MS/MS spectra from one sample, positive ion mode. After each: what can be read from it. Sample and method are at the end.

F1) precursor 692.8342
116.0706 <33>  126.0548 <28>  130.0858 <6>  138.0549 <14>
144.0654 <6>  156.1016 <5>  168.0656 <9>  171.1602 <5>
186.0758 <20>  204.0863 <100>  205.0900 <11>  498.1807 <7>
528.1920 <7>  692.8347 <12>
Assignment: By mass alone: 168.0656 C8H10NO3+, 144.0654 C6H10NO3+, 138.0549 C7H8NO2+, 130.0858 C6H12NO2+, 126.0548 C6H8NO2+, 116.0706 C5H10NO2+. Formula: undetermined. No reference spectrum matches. RT 354 s.

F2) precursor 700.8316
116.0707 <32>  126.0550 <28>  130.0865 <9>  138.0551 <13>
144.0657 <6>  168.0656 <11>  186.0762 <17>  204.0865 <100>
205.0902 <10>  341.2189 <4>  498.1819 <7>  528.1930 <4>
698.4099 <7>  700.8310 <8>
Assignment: By mass alone: 168.0656 C8H10NO3+, 144.0657 C6H10NO3+, 138.0551 C7H8NO2+, 130.0865 C6H12NO2+, 126.0550 C6H8NO2+, 116.0707 C5H10NO2+. Formula: undetermined. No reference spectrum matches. RT 345 s.

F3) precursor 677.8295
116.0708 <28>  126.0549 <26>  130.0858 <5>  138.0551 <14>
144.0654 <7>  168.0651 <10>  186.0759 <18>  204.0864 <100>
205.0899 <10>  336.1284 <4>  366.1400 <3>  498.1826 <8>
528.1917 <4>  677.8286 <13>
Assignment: By mass alone: 168.0651 C8H10NO3+, 144.0654 C6H10NO3+, 138.0551 C7H8NO2+, 126.0549 C6H8NO2+, 116.0708 C5H10NO2+. Formula: undetermined. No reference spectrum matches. RT 363 s.

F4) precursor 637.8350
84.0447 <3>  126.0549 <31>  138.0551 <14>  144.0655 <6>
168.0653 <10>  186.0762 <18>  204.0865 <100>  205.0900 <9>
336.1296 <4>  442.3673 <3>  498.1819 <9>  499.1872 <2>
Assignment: By mass alone: 168.0653 C8H10NO3+, 144.0655 C6H10NO3+, 138.0551 C7H8NO2+, 126.0549 C6H8NO2+. Formula: undetermined. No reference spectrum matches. RT 364 s.

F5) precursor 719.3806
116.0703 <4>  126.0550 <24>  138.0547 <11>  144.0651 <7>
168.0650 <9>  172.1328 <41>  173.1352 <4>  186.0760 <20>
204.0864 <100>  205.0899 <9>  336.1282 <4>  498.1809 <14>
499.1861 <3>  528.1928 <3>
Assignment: By mass alone: 172.1328 C9H18NO2+, 144.0651 C6H10NO3+, 138.0547 C7H8NO2+, 126.0550 C6H8NO2+. Formula: undetermined. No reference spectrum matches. RT 344 s.

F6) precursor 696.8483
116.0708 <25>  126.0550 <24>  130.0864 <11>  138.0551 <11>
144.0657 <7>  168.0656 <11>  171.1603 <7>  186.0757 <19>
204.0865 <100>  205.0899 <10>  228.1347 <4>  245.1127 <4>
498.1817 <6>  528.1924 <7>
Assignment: By mass alone: 168.0656 C8H10NO3+, 144.0657 C6H10NO3+, 138.0551 C7H8NO2+, 130.0864 C6H12NO2+, 126.0550 C6H8NO2+, 116.0708 C5H10NO2+. Formula: undetermined. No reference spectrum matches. RT 345 s.

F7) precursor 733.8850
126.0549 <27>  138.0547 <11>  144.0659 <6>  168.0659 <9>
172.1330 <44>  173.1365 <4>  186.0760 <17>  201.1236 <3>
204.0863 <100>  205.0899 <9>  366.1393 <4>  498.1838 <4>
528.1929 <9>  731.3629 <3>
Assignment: By mass alone: 172.1330 C9H18NO2+, 168.0659 C8H10NO3+, 144.0659 C6H10NO3+, 138.0547 C7H8NO2+, 126.0549 C6H8NO2+. Formula: undetermined. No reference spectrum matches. RT 348 s.

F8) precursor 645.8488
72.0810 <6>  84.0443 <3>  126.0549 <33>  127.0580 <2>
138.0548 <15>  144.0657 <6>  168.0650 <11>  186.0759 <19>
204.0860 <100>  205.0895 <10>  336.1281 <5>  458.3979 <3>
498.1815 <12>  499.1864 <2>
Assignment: By mass alone: 144.0657 C6H10NO3+, 138.0548 C7H8NO2+, 126.0549 C6H8NO2+, 72.0810 C4H10N+. Formula: undetermined. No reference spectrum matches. RT 370 s.

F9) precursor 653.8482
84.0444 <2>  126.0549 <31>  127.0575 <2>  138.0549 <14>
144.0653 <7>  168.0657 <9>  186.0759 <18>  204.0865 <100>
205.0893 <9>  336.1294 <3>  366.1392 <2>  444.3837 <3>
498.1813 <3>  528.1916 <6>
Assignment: By mass alone: 168.0657 C8H10NO3+, 144.0653 C6H10NO3+, 138.0549 C7H8NO2+, 126.0549 C6H8NO2+. Formula: undetermined. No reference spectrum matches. RT 358 s.

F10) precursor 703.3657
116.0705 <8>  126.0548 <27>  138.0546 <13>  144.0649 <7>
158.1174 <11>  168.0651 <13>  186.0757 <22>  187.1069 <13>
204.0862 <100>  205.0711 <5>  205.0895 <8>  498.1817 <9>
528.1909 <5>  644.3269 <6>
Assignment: By mass alone: 168.0651 C8H10NO3+, 158.1174 C8H16NO2+, 144.0649 C6H10NO3+, 138.0546 C7H8NO2+, 126.0548 C6H8NO2+, 116.0705 C5H10NO2+. Formula: undetermined. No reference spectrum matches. RT 368 s.

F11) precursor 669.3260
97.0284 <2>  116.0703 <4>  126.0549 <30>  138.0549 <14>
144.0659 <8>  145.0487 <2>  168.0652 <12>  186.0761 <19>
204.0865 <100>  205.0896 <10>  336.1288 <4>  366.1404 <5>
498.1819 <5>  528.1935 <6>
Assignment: By mass alone: 168.0652 C8H10NO3+, 144.0659 C6H10NO3+, 138.0549 C7H8NO2+, 126.0549 C6H8NO2+. Formula: undetermined. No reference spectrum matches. RT 379 s.

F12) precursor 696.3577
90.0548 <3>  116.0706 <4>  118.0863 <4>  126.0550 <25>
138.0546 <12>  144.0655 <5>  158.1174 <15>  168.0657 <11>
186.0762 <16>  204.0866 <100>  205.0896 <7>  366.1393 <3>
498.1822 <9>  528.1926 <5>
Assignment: Best ion formula, uncertain: C35H54NO13+. (p = 0.75). RT 367 s.
Peaks: m/z 116.0706 C5H10NO2+; m/z 118.0863 C5H12NO2+; m/z 126.0550 C6H8NO2+; m/z 138.0546 C7H8NO2+; m/z 144.0655 C6H10NO3+; m/z 158.1174 C8H16NO2+; m/z 168.0657 C8H10NO3+; m/z 186.0762 C8H12NO4+; m/z 204.0866 C8H14NO5+

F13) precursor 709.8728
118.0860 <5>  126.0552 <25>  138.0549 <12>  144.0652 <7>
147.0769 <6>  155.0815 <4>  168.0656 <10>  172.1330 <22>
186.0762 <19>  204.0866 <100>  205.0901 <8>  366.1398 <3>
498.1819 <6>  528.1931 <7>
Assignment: By mass alone: 172.1330 C9H18NO2+, 168.0656 C8H10NO3+, 144.0652 C6H10NO3+, 138.0549 C7H8NO2+, 126.0552 C6H8NO2+, 118.0860 C5H12NO2+. Formula: undetermined. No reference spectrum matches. RT 378 s.

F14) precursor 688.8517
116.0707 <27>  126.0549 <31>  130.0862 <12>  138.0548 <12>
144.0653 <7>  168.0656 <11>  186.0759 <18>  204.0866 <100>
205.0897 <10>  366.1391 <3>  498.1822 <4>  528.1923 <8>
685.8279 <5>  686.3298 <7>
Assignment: By mass alone: 168.0656 C8H10NO3+, 144.0653 C6H10NO3+, 138.0548 C7H8NO2+, 130.0862 C6H12NO2+, 126.0549 C6H8NO2+, 116.0707 C5H10NO2+. Formula: undetermined. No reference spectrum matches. RT 355 s.

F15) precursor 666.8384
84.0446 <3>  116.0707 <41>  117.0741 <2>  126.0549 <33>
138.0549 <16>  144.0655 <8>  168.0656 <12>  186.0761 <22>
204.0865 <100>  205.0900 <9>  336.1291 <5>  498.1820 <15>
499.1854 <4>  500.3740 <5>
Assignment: By mass alone: 168.0656 C8H10NO3+, 144.0655 C6H10NO3+, 138.0549 C7H8NO2+, 126.0549 C6H8NO2+, 116.0707 C5H10NO2+. Formula: undetermined. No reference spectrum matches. RT 364 s.

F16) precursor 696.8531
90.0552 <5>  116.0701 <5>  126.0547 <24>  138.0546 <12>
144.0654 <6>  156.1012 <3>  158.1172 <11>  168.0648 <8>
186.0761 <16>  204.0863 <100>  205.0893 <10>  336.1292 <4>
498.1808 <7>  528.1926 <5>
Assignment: By mass alone: 158.1172 C8H16NO2+, 144.0654 C6H10NO3+, 138.0546 C7H8NO2+, 126.0547 C6H8NO2+, 116.0701 C5H10NO2+. Formula: undetermined. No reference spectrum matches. RT 369 s.

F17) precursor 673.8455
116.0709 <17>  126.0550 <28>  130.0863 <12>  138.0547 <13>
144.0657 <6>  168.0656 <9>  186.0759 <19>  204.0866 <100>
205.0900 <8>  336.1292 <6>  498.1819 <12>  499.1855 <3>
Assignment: By mass alone: 168.0656 C8H10NO3+, 144.0657 C6H10NO3+, 138.0547 C7H8NO2+, 130.0863 C6H12NO2+, 126.0550 C6H8NO2+, 116.0709 C5H10NO2+. Formula: undetermined. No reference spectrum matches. RT 365 s.

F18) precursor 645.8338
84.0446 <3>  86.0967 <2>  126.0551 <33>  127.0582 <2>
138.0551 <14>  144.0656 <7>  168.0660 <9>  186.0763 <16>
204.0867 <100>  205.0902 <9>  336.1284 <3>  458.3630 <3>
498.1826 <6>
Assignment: By mass alone: 144.0656 C6H10NO3+, 138.0551 C7H8NO2+, 126.0551 C6H8NO2+. Formula: undetermined. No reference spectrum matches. RT 351 s.

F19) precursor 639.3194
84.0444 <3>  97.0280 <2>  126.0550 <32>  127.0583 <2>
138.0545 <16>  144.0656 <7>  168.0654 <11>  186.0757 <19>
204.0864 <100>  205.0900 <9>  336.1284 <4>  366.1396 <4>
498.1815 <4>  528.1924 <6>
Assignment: By mass alone: 168.0654 C8H10NO3+, 144.0656 C6H10NO3+, 126.0550 C6H8NO2+. Formula: undetermined. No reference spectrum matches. RT 372 s.

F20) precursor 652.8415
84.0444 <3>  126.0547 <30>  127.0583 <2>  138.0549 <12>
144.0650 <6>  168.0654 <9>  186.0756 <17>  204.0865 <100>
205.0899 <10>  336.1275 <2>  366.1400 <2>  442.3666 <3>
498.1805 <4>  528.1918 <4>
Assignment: By mass alone: 168.0654 C8H10NO3+, 144.0650 C6H10NO3+, 138.0549 C7H8NO2+, 126.0547 C6H8NO2+. Formula: undetermined. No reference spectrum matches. RT 353 s.

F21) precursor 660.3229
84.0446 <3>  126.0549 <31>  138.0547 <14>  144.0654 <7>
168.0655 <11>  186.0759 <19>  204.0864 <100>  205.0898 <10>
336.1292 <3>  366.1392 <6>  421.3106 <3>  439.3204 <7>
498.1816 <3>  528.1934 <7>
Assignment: By mass alone: 168.0655 C8H10NO3+, 144.0654 C6H10NO3+, 138.0547 C7H8NO2+, 126.0549 C6H8NO2+. Formula: undetermined. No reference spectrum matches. RT 376 s.

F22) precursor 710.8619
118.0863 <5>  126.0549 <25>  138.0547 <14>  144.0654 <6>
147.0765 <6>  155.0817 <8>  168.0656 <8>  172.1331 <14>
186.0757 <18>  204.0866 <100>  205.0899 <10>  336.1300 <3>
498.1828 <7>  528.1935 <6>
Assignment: By mass alone: 172.1331 C9H18NO2+, 168.0656 C8H10NO3+, 144.0654 C6H10NO3+, 138.0547 C7H8NO2+, 126.0549 C6H8NO2+. Formula: undetermined. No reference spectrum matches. RT 377 s.

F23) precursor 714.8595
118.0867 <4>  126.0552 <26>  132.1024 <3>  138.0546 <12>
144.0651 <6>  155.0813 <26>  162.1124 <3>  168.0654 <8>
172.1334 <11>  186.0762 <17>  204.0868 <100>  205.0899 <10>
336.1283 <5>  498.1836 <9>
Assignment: By mass alone: 172.1334 C9H18NO2+, 168.0654 C8H10NO3+, 155.0813 C7H11N2O2+, 144.0651 C6H10NO3+, 138.0546 C7H8NO2+, 126.0552 C6H8NO2+. Formula: undetermined. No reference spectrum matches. RT 379 s.

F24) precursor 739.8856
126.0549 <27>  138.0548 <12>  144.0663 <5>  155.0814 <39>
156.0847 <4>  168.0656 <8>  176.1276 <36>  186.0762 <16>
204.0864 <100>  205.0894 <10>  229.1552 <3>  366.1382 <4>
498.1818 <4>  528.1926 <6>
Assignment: By mass alone: 168.0656 C8H10NO3+, 155.0814 C7H11N2O2+, 138.0548 C7H8NO2+, 126.0549 C6H8NO2+. Formula: undetermined. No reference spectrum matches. RT 380 s.

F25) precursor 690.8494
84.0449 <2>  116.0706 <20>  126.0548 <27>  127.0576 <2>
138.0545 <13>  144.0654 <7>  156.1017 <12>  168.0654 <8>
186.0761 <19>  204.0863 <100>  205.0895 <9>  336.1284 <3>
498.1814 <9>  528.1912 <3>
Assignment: By mass alone: 168.0654 C8H10NO3+, 156.1017 C8H14NO2+, 144.0654 C6H10NO3+, 126.0548 C6H8NO2+, 116.0706 C5H10NO2+. Formula: undetermined. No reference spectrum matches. RT 370 s.

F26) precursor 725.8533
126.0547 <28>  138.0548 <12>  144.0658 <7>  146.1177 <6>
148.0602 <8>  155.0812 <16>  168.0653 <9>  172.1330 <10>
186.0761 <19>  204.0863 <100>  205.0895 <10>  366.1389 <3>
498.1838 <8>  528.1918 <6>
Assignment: By mass alone: 172.1330 C9H18NO2+, 168.0653 C8H10NO3+, 155.0812 C7H11N2O2+, 146.1177 C7H16NO2+, 144.0658 C6H10NO3+, 138.0548 C7H8NO2+, 126.0547 C6H8NO2+. Formula: undetermined. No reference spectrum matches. RT 375 s.

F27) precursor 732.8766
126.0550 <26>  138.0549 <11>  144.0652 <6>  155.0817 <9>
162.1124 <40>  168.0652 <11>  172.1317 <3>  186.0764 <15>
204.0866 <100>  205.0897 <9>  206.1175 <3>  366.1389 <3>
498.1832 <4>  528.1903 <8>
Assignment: By mass alone: 168.0652 C8H10NO3+, 162.1124 C7H16NO3+, 144.0652 C6H10NO3+, 138.0549 C7H8NO2+, 126.0550 C6H8NO2+. Formula: undetermined. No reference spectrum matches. RT 373 s.

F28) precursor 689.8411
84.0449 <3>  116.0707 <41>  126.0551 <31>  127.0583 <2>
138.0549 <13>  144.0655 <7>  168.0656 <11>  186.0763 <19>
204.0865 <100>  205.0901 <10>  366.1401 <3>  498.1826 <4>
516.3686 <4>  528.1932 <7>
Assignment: By mass alone: 168.0656 C8H10NO3+, 144.0655 C6H10NO3+, 138.0549 C7H8NO2+, 126.0551 C6H8NO2+, 116.0707 C5H10NO2+. Formula: undetermined. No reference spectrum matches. RT 342 s.

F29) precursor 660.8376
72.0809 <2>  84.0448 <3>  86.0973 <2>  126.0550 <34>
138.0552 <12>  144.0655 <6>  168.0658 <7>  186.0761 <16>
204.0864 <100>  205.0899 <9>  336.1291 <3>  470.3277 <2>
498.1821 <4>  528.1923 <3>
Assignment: By mass alone: 168.0658 C8H10NO3+, 144.0655 C6H10NO3+, 138.0552 C7H8NO2+, 126.0550 C6H8NO2+. Formula: undetermined. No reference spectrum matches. RT 343 s.

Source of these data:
Sample origin: Melophlus (sponge)
Preparation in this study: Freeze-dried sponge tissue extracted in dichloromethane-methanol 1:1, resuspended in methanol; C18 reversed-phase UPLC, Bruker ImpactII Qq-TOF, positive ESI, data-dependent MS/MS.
Setting: Guam
Method: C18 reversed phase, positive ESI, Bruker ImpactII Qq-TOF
Extract: dichloromethane-methanol (1:1)
Material: frozen sponge tissue
Dataset: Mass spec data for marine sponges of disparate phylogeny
